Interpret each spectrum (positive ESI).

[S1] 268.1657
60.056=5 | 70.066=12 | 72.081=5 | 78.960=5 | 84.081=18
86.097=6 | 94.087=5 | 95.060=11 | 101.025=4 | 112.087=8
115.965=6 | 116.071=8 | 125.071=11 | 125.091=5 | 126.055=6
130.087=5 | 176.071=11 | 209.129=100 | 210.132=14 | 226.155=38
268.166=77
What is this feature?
Tentative composition C13H22N3O3+. Estimated probability 0.74. Elutes at 1.3 min.
Fragment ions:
70.066 C4H8N+
72.081 C4H10N+
84.081 C5H10N+
86.097 C5H12N+
95.060 C5H7N2+
112.087 C5H10N3+
116.071 C5H10NO2+
125.071 C6H9N2O+
126.055 C6H8NO2+
130.087 C6H12NO2+
176.071 C10H10NO2+ loss of C3H12N2O
209.129 C11H17N2O2+ loss of C2H5NO
226.155 C11H20N3O2+ loss of C2H2O
268.166 precursor

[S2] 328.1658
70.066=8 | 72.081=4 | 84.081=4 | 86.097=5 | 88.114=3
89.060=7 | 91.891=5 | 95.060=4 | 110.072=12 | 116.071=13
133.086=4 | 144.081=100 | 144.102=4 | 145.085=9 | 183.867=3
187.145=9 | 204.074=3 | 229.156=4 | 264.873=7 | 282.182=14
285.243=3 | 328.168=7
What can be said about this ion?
Tentative formulas, best first: C18H22N3O3+ 0.76. Top candidate: [M+H]+ of C18H21N3O3. If C18H22N3O3+: main product ions: 144.081 C10H10N+, 116.071 C5H10NO2+, 110.072 C5H8N3+, 86.097 C5H12N+, 84.081 C5H10N+, 70.066 C4H8N+. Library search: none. Elutes at 1.4 min.

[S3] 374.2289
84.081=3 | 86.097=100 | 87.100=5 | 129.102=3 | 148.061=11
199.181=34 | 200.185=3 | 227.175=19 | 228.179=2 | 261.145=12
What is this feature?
[M+H]+ of C17H31N3O6; a weak lead is Ile-Ile-Glu, CCC(C)C(N)C(=O)NC(C(=O)NC(CCC(=O)O)C(=O)O)C(C)CC or something close to it. Estimated probability 0.51. Elutes at 1.5 min.
Fragment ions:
86.097 C5H12N+
148.061 C5H10NO4+
199.181 C11H23N2O+
227.175 C12H23N2O2+
261.145 C11H21N2O5+
Possible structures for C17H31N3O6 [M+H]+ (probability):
17% Ile-Ile-Glu, CCC(C)C(N)C(=O)NC(C(=O)NC(CCC(=O)O)C(=O)O)C(C)CC
10% Leu-Leu-Glu, CC(C)CC(N)C(=O)NC(CC(C)C)C(=O)NC(CCC(=O)O)C(=O)O
7% Ile-Leu-Glu, CCC(C)C(N)C(=O)NC(CC(C)C)C(=O)NC(CCC(=O)O)C(=O)O
5% Leu-Ile-Glu, CCC(C)C(NC(=O)C(N)CC(C)C)C(=O)NC(CCC(=O)O)C(=O)O
61% none of these

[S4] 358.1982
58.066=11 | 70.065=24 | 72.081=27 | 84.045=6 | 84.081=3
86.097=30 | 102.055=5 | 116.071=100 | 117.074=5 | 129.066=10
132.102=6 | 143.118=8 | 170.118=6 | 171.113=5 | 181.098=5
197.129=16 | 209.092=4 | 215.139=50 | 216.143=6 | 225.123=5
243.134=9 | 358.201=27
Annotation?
[M+H]+ of C16H27N3O6; a weak lead is Glu-Ile-Pro, CCC(C)C(NC(=O)C(N)CCC(=O)O)C(=O)N1CCCC1C(=O)O or something close to it. Likely class: Carboxylic acids and derivatives. Estimated probability 0.51. Elutes at 1.6 min.
Fragment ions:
58.066 C3H8N+
70.065 C4H8N+
72.081 C4H10N+
84.045 C4H6NO+
86.097 C5H12N+
102.055 C4H8NO2+
116.071 C5H10NO2+
129.066 C5H9N2O2+
132.102 C6H14NO2+
143.118 C7H15N2O+
170.118 C9H16NO2+
171.113 C8H15N2O2+
181.098 C9H13N2O2+
197.129 C10H17N2O2+
209.092 C10H13N2O3+
215.139 C10H19N2O3+
225.123 C11H17N2O3+
243.134 C11H19N2O4+
358.201 precursor
Possible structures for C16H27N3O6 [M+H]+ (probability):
24% Glu-Ile-Pro, CCC(C)C(NC(=O)C(N)CCC(=O)O)C(=O)N1CCCC1C(=O)O
11% Glu-Leu-Pro, CC(C)CC(NC(=O)C(N)CCC(=O)O)C(=O)N1CCCC1C(=O)O
65% none of these

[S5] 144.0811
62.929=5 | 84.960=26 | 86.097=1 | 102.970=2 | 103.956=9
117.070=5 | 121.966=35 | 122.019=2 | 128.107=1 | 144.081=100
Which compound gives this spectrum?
Likely inorganic or metal-containing ion. A better scan would help confirm this. Estimated probability 0.78. Elutes at 1.4 min.

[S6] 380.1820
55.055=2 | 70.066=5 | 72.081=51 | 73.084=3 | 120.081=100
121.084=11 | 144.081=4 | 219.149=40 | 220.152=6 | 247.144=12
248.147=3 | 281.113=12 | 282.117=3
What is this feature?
[M+H]+ of C18H25N3O6; a weak lead is Val-Phe-Asp, CC(C)C(N)C(=O)NC(Cc1ccccc1)C(=O)NC(CC(=O)O)C(=O)O or something close to it. Estimated probability 0.62. Elutes at 1.5 min.
Fragment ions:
70.066 C4H8N+
72.081 C4H10N+
120.081 C8H10N+
219.149 C13H19N2O+
247.144 C14H19N2O2+
281.113 C13H17N2O5+ loss of C5H9NO
Possible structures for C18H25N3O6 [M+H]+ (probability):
62% Val-Phe-Asp, CC(C)C(N)C(=O)NC(Cc1ccccc1)C(=O)NC(CC(=O)O)C(=O)O
38% none of these

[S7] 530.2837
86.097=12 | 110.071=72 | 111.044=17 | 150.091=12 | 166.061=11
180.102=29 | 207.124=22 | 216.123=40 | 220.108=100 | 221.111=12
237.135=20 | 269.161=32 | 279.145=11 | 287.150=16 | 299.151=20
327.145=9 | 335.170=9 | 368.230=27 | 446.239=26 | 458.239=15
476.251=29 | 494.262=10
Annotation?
Losses from the precursor: C6H10O5 to 368.230. Small ions: 150.091 C9H12NO+, 111.044 C6H7O2+, 110.071 C5H8N3+, 86.097 C5H12N+. Possible markers: 110.071 (histidine immonium). No confident formula. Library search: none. Elutes at 1.5 min.

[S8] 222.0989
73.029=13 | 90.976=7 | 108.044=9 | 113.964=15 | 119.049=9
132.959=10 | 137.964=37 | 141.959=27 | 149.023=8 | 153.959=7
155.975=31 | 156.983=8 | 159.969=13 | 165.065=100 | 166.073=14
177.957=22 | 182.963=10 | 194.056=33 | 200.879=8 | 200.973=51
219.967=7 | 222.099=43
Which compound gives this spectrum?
[M+H]+ of C9H11N5O2; a weak lead is Isosepiapterin, CCC(=O)C1=Nc2c([nH]c(N)nc2=O)NC1 or something close to it. Much of the strong signal is not assigned to this ion. Elutes at 1.6 min.

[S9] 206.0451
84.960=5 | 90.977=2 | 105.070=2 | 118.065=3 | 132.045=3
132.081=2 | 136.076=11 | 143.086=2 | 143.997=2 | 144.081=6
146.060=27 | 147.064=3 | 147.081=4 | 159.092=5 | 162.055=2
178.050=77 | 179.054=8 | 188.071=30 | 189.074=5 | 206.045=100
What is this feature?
[M+H]+ of C10H7NO4, probably xanthurenic acid, O=C(O)c1cc(O)c2cccc(O)c2n1. Likely class: Quinolines and derivatives. Estimated probability 0.73. Elutes at 1.3 min.
Fragment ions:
132.045 C8H6NO+ loss of C2H2O3
178.050 C9H8NO3+ loss of CO
206.045 precursor
Possible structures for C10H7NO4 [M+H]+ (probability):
73% xanthurenic acid, O=C(O)c1cc(O)c2cccc(O)c2n1
27% none of these

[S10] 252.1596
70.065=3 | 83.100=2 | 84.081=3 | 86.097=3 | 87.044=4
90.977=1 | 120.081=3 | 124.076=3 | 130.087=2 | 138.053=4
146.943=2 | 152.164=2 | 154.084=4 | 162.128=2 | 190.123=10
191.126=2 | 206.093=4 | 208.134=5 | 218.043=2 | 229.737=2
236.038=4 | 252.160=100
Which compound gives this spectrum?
Tentative composition C14H22NO3+. Estimated probability 0.80. Elutes at 1.4 min.
Fragment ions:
70.065 C4H8N+
84.081 C5H10N+
86.097 C5H12N+
87.044 C4H7O2+
120.081 C8H10N+
124.076 C7H10NO+
130.087 C6H12NO2+
162.128 C11H16N+ loss of C3H6O3
190.123 C12H16NO+ loss of C2H6O2
208.134 C12H18NO2+ loss of C2H4O
252.160 precursor

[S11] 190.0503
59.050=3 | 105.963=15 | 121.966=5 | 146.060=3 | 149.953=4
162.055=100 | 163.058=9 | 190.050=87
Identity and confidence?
[M+H]+ of C10H7NO3, probably Kynurenic acid, O=C(O)c1cc(=O)c2ccccc2[nH]1. Likely class: Quinolines and derivatives. A better scan would help confirm this. Estimated probability 0.76. Elutes at 1.6 min.
Fragment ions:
162.055 C9H8NO2+ loss of CO
190.050 precursor
Possible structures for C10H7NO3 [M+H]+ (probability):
76% Kynurenic acid, O=C(O)c1cc(=O)c2ccccc2[nH]1
24% none of these

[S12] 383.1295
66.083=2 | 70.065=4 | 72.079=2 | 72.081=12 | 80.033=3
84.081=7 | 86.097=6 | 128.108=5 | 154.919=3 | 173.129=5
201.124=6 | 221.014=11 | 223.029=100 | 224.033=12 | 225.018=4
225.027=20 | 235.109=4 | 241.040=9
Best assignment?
Small ions: 86.097 C5H12N+, 84.081 C5H10N+, 72.081 C4H10N+. No confident formula. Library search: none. Elutes at 1.5 min.

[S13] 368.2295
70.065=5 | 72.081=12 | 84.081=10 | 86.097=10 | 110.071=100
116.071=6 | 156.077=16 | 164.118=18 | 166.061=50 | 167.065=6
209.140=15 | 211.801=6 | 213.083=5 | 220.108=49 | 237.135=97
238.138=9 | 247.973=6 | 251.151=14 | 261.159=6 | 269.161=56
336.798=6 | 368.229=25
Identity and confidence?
[M+H]+ of C17H29N5O4; a weak lead is CC(C)CC(NC(=O)C(Cc1cnc[nH]1)NC(=O)C(N)C(C)C)C(=O)O or something close to it. Likely class: Polypeptides. Estimated probability 0.52. Elutes at 1.4 min.
Fragment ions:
70.065 C4H8N+
72.081 C4H10N+
84.081 C5H10N+
86.097 C5H12N+
110.071 C5H8N3+
116.071 C5H10NO2+
156.077 C6H10N3O2+
164.118 C9H14N3+
166.061 C7H8N3O2+
209.140 C10H17N4O+
220.108 C11H14N3O2+
237.135 C11H17N4O2+
251.151 C12H19N4O2+
269.161 C12H21N4O3+ loss of C5H9NO
368.229 precursor
Possible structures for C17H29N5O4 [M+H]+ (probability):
12% CCC(C)C(NC(=O)C(Cc1cnc[nH]1)NC(=O)C(N)C(C)C)C(=O)O
12% CC(C)CC(NC(=O)C(Cc1cnc[nH]1)NC(=O)C(N)C(C)C)C(=O)O
76% none of these

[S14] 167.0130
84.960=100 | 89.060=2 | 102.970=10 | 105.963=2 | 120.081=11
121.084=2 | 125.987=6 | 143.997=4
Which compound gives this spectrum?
Reads as calcium adduct ion (CaC5H7N2O2+). Estimated probability 0.86. Elutes at 1.5 min.

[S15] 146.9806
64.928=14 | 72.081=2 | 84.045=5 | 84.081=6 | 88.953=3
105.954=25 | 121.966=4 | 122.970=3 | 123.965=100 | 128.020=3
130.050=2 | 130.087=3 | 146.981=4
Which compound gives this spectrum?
Likely inorganic or metal-containing ion. A better scan would help confirm this. Estimated probability 0.78. Elutes at 1.5 min.

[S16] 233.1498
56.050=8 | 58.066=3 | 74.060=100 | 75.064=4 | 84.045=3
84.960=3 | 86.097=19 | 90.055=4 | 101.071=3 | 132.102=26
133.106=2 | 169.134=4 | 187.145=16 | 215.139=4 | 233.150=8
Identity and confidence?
Ion C10H21N2O4+, likely [M+H]+ of C10H20N2O4; structure open. Estimated probability 0.99. Elutes at 1.4 min.
Fragment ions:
56.050 C3H6N+
74.060 C3H8NO+
86.097 C5H12N+
132.102 C6H14NO2+
169.134 C9H17N2O+ loss of CH2O2 + H2O
187.145 C9H19N2O2+ loss of CH2O2
233.150 precursor
Possible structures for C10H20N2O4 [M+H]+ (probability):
30% Threonylleucine, CC(C)CC(NC(=O)C(N)C(C)O)C(=O)O
10% Thr-Ile, CCC(C)C(NC(=O)C(N)C(C)O)C(=O)O
60% none of these

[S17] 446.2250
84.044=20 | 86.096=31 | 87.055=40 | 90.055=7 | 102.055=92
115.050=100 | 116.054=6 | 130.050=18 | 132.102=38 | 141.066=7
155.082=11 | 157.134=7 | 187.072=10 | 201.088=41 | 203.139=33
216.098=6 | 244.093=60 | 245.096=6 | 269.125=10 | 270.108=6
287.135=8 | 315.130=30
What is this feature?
[M+H]+ of C18H31N5O8; a weak lead is CC(C)CC(NC(=O)C(C)NC(=O)C(CCC(=O)O)NC(=O)CNC(=O)CN)C(=O)O or something close to it. Likely class: Carboxylic acids and derivatives. Estimated probability 0.50. Elutes at 1.4 min.
Fragment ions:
84.044 C4H6NO+
86.096 C5H12N+
87.055 C3H7N2O+
90.055 C3H8NO2+
102.055 C4H8NO2+
115.050 C4H7N2O2+
130.050 C5H8NO3+
132.102 C6H14NO2+
141.066 C6H9N2O2+
155.082 C7H11N2O2+
157.134 C8H17N2O+
187.072 C7H11N2O4+
201.088 C8H13N2O4+
203.139 C9H19N2O3+
216.098 C8H14N3O4+
244.093 C9H14N3O5+
269.125 C11H17N4O4+
270.108 C11H16N3O5+
287.135 C11H19N4O5+
315.130 C12H19N4O6+
Possible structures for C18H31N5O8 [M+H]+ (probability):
18% CC(C)CC(NC(=O)C(C)NC(=O)C(CCC(=O)O)NC(=O)CNC(=O)CN)C(=O)O
82% none of these

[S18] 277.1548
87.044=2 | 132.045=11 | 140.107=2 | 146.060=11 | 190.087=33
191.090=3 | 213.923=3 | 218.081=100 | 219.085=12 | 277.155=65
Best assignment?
Ion C15H21N2O3+, likely [M]+ of C15H21N2O3; structure open. Estimated probability 0.70. Elutes at 1.6 min.
Fragment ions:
132.045 C8H6NO+
146.060 C9H8NO+
190.087 C11H12NO2+ loss of C4H9NO
218.081 C12H12NO3+ loss of C3H9N
277.155 precursor
Possible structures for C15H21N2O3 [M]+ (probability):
13% C[N+](C)(C)CCOC(=O)CC1C(=O)Nc2ccccc21 (in silico)
87% none of these

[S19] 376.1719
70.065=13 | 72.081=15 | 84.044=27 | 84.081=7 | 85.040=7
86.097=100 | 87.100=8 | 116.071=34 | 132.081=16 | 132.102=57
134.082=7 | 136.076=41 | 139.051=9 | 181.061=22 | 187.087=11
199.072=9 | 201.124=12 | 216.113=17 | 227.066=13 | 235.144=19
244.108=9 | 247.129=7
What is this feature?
[M+H]+ of C15H25N3O8; a weak lead is Glu-Asp-Leu, CC(C)CC(NC(=O)C(CC(=O)O)NC(=O)C(N)CCC(=O)O)C(=O)O or something close to it. Estimated probability 0.50. Elutes at 1.6 min.
Fragment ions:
70.065 C4H8N+
72.081 C4H10N+
84.044 C4H6NO+
84.081 C5H10N+
85.040 C3H5N2O+
86.097 C5H12N+
116.071 C5H10NO2+
132.081 C9H10N+
132.102 C6H14NO2+
134.082 C5H12NO3+
136.076 C8H10NO+
139.051 C6H7N2O2+
181.061 C8H9N2O3+
187.087 C11H11N2O+
199.072 C8H11N2O4+
201.124 C9H17N2O3+
216.113 C12H14N3O+
227.066 C9H11N2O5+
235.144 C13H19N2O2+
244.108 C13H14N3O2+
247.129 C10H19N2O5+

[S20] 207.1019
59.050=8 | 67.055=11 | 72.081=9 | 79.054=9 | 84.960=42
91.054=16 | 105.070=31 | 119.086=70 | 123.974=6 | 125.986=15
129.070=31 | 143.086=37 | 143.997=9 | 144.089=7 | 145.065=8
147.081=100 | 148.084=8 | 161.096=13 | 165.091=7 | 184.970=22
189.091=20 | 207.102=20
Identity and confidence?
Tentative composition C12H15O3+. Estimated probability 0.76. Elutes at 1.6 min.
Fragment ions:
59.050 C3H7O+
67.055 C5H7+
79.054 C6H7+
91.054 C7H7+
105.070 C8H9+
119.086 C9H11+ loss of C3H4O3
129.070 C10H9+ loss of C2H6O3
143.086 C11H11+ loss of CH2O2 + H2O
145.065 C10H9O+ loss of C2H6O2
147.081 C10H11O+ loss of C2H4O2
161.096 C11H13O+ loss of CH2O2
165.091 C10H13O2+ loss of C2H2O
189.091 C12H13O2+ loss of H2O
207.102 precursor
Possible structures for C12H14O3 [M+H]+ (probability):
8% CC(=O)C=CC=CC=CC1CCC(=O)O1 (in silico)
7% 1,3a,4,6,7,8a,9,9a-octahydroazuleno[6,7-b]furan-2,8-dione, O=C1CC2CC3C(=O)CCC3=CCC2O1
3% 3a,4,5,6,9,10-hexahydro-1H-benzo[d][1]benzofuran-2,8-dione, O=C1C=C2CCCC3OC(=O)CC23CC1
82% none of these

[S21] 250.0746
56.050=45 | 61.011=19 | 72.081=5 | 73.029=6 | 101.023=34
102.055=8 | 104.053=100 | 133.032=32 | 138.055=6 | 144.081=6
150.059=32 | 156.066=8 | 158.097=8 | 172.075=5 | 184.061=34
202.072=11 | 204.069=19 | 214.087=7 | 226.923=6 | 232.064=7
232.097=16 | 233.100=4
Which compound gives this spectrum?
[M+H]+ of C9H15NO5S, probably N-succinyl methionine, CSCCC(NC(=O)CCC(=O)O)C(=O)O. Likely class: Carboxylic acids and derivatives. Estimated probability 0.75. Elutes at 1.4 min.
Fragment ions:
56.050 C3H6N+
61.011 C2H5S+
72.081 C4H10N+
73.029 C3H5O2+
101.023 C4H5O3+ from *C(=O)CCC(=O)O
102.055 C4H8NO2+
104.053 C4H10NS+
133.032 C5H9O2S+ from *C(CCSC)C(=O)O
138.055 C7H8NO2+
150.059 C5H12NO2S+ from *NC(CCSC)C(=O)O
156.066 C7H10NO3+ loss of C2H6O2S
184.061 C8H10NO4+ loss of CH6OS
202.072 C8H12NO5+ loss of CH4S
204.069 C8H14NO3S+ loss of CH2O2
232.064 C9H14NO4S+ loss of H2O
Possible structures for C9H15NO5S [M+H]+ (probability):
75% N-succinyl methionine, CSCCC(NC(=O)CCC(=O)O)C(=O)O
25% none of these

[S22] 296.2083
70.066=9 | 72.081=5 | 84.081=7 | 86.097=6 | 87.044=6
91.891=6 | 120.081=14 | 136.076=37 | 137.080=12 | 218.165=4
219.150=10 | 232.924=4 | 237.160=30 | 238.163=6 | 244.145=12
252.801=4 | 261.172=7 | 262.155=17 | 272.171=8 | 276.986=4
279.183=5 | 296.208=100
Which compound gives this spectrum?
Losses from the precursor: NH3 to 279.183, H2O + NH3 to 261.172. Small ions: 120.081 C8H10N+, 87.044 C4H7O2+, 86.097 C5H12N+, 84.081 C5H10N+, 72.081 C4H10N+, 70.066 C4H8N+. Possible markers: 120.081 (phenylalanine immonium), 86.097 (leucine or isoleucine immonium), 84.081 (lysine or pipecolate immonium). No confident formula. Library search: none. Elutes at 1.6 min.

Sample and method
Sample origin: Homo sapiens
Instrument: Q Exactive
Preparation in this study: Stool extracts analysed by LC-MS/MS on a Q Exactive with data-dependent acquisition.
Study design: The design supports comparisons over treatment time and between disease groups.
Time: week 14
Clinical group: ulcerative colitis
Material: feces
Dataset: Untargeted Metabolomics Samples UCSD
